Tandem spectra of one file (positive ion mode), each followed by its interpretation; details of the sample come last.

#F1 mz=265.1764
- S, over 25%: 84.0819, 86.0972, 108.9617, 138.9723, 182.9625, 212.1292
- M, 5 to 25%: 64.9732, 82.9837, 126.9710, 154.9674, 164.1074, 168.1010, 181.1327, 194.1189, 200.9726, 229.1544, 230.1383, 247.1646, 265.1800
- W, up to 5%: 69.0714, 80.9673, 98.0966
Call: By mass alone: 86.0972 C5H12N+, 84.0819 C5H10N+. Possible markers: 86.0972 (leucine or isoleucine immonium), 84.0819 (lysine or pipecolate immonium). Observed at 72 s.

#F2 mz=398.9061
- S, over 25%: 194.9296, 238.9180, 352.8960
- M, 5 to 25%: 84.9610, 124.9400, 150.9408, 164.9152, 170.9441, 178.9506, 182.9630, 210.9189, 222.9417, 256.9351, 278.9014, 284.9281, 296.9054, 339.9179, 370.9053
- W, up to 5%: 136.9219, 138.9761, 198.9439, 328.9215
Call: Reads as inorganic or metal-containing ion. Confidence 0.80. Observed at 73 s.

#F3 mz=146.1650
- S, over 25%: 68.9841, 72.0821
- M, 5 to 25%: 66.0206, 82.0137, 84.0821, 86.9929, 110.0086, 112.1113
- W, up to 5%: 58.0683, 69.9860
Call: Composition C7H20N3+; not identified further. Much of the strong signal is not assigned to this ion. Observed at 73 s.

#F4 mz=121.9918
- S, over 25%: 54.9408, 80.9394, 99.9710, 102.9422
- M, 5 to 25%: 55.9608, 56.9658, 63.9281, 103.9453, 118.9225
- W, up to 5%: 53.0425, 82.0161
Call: Reads as inorganic or metal-containing ion. Confidence 0.80. Observed at 74 s.

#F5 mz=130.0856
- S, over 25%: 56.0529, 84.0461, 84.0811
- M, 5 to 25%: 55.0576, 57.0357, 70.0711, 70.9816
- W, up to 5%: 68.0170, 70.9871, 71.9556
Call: Composition C6H12NO2+; not identified further. This scan alone may not settle the call. Much of the strong signal is not assigned to this ion. Observed at 76 s.

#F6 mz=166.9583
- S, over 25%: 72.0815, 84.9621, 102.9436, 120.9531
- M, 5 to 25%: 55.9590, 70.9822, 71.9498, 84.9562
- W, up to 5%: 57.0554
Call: Reads as inorganic or metal-containing ion. Confidence 0.80. Observed at 76 s.

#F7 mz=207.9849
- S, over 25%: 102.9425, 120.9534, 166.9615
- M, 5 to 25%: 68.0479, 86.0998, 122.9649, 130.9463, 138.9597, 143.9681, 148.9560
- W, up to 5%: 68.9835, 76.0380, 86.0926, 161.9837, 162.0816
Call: Reads as inorganic or metal-containing ion. Confidence 0.80. Observed at 76 s.

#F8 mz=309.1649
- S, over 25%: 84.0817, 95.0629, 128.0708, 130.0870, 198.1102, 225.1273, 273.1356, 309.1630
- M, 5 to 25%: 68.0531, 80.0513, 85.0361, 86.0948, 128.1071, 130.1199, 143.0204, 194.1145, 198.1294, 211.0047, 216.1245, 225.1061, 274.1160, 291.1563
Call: Ion C12H25N2O7+, likely [M+H]+ of C12H24N2O7; structure open. Observed at 76 s.

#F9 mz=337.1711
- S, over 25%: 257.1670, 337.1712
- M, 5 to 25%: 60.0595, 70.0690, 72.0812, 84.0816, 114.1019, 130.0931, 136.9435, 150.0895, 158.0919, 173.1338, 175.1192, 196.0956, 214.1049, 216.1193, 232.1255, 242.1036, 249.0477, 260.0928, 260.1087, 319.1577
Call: Composition C12H25N4O7+; not identified further. This scan alone may not settle the call. Observed at 76 s.

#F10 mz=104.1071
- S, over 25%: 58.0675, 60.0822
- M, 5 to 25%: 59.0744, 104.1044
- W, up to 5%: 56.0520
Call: Best ion formula, uncertain: C5H14NO+. This scan alone may not settle the call. Much of the strong signal is not assigned to this ion. Observed at 79 s.

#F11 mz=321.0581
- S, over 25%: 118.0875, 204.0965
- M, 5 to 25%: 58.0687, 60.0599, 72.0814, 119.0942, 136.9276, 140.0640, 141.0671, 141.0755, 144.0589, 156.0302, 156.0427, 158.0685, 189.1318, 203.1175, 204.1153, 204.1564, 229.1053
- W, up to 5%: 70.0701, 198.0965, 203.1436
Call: By mass alone: 118.0875 C5H12NO2+, 72.0814 C4H10N+. Observed at 79 s.

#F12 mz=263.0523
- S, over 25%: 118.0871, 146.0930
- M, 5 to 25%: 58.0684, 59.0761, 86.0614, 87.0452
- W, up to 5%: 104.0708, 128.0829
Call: Formula candidates: C9H15N2O3S2+ (78% of fragment height). By mass alone: 87.0452 C4H7O2+. Observed at 80 s.

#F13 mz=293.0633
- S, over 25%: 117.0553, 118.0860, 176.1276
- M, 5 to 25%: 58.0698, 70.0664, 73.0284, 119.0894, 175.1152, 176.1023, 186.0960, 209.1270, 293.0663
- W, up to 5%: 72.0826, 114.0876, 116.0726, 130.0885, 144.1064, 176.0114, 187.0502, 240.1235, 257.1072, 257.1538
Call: By mass alone: 118.0860 C5H12NO2+, 117.0553 C5H9O3+, 73.0284 C3H5O2+, 70.0664 C4H8N+. Observed at 80 s.

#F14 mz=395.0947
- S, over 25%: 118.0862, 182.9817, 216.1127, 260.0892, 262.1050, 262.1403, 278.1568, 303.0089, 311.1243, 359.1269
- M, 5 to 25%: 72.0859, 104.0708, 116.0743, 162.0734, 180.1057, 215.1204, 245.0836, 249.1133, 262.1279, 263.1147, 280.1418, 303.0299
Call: By mass alone: 118.0862 C5H12NO2+, 104.0708 C4H10NO2+. Observed at 80 s.

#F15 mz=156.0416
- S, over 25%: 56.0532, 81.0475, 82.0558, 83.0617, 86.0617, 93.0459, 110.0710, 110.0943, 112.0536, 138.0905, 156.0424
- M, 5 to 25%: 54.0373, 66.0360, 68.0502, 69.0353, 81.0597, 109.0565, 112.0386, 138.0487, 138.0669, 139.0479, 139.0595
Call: By mass alone: 68.0502 C4H6N+. Observed at 81 s.

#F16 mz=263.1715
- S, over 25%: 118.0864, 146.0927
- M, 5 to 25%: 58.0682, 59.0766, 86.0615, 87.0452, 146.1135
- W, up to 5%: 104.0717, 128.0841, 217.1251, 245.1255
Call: Formula candidates: C10H23N4O4+ (63% of fragment height). By mass alone: 118.0864 C5H12NO2+. Observed at 81 s.

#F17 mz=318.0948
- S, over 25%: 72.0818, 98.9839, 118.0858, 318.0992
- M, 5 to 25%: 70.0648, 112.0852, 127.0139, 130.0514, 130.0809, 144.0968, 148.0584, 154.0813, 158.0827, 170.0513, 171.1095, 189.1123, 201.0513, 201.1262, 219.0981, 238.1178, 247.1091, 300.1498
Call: By mass alone: 118.0858 C5H12NO2+, 72.0818 C4H10N+, 70.0648 C4H8N+. Possible markers: 70.0648 (proline immonium). Observed at 81 s.

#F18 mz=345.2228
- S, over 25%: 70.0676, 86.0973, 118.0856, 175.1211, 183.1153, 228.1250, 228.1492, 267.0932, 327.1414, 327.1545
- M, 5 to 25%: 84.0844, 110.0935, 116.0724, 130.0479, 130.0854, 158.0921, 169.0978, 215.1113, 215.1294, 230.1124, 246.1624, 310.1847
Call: By mass alone: 118.0856 C5H12NO2+, 86.0973 C5H12N+. Possible markers: 86.0973 (leucine or isoleucine immonium). Observed at 81 s.

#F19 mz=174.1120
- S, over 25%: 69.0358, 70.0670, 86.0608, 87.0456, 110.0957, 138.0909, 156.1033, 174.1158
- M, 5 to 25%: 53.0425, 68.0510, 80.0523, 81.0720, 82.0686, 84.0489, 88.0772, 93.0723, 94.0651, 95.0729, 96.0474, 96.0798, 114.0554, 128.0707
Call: Composition C8H16NO3+; not identified further. This scan alone may not settle the call. Observed at 82 s.

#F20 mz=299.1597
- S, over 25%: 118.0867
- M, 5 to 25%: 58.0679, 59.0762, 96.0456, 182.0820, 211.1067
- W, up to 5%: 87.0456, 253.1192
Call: Best ion formula, uncertain: C14H23N2O5+. This ion alone may not settle the call. Confidence 0.84. Observed at 83 s.
Peak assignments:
- 182.0820 C9H12NO3+
- 118.0867 C5H12NO2+
- 96.0456 C5H6NO+

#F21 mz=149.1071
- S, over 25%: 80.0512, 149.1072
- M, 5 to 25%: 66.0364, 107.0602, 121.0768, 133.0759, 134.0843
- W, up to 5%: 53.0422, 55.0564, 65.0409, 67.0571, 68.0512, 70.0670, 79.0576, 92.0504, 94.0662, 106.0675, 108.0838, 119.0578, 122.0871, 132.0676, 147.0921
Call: Ion C9H13N2+, likely [M+H]+ of C9H12N2; structure open. Observed at 84 s.

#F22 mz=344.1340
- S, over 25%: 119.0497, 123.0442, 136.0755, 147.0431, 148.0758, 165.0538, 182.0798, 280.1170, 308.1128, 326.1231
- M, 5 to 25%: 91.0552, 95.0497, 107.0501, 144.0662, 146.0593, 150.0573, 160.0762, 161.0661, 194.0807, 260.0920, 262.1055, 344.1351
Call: Likely N-Fructosyl tyrosine, O=C(O)C(Cc1ccc(O)cc1)NCC1(O)OC(CO)C(O)C1O or a close isomer (C15H21NO8, [M+H]+). Class: Carboxylic acids and derivatives. Confidence 0.82. Observed at 85 s.
Candidates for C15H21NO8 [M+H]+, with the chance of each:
- N-(1-deoxy-fructopyranos-1-yl)-tyrosine betaine, O=C(O)C(Cc1ccc(O)cc1)NCC1(O)OCC(O)C(O)C1O, p=0.18
- N-Fructosyl tyrosine, O=C(O)C(Cc1ccc(O)cc1)NCC1(O)OC(CO)C(O)C1O, p=0.17
- O=C(O)C(Cc1ccc(O)cc1)NCC(=O)C(O)C(O)C(O)CO, p=0.03
- something else, p=0.62
Peak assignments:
- 344.1351 C15H22NO8+ (precursor)
- 326.1231 C15H20NO7+
- 308.1128 C15H18NO6+
- 280.1170 C14H18NO5+
- 260.0920 C14H14NO4+
- 194.0807 C10H12NO3+
- 160.0762 C10H10NO+
- 148.0758 C9H10NO+
- 146.0593 C9H8NO+
- 144.0662 C6H10NO3+
- 136.0755 C8H10NO+
- 123.0442 C7H7O2+
- 119.0497 C8H7O+
- 107.0501 C7H7O+
- 95.0497 C6H7O+
- 91.0552 C7H7+

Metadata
Source given for the study: vinegar
Instrument: Agilent 5977B,  TripleTOF5600
Material: commercial vinegar
Title: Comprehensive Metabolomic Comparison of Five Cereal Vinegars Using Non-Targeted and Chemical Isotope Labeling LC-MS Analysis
Keywords: GC-MS, LC-MS
